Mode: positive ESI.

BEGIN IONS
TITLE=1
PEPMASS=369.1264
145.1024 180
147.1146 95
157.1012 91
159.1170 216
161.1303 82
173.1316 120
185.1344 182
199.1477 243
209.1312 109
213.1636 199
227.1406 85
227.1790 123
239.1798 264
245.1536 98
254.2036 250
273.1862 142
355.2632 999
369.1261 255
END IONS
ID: Ion formula probably C21H22O4P+. A better scan would help confirm this. Some main peaks are unassigned, so the spectrum may be mixed. RT = 3.6 min

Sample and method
Acquired on: maXis
Study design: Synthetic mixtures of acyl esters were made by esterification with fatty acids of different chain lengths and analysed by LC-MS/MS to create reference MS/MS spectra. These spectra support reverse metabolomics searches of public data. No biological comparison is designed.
Run details: method: LC-MS/MS, maXis Q-ToF, positive mode; run type: standard; material: synthetic acyl ester mixture with fatty acid C7:0
Project: Synthetic mixtures of acyl esters
MassIVE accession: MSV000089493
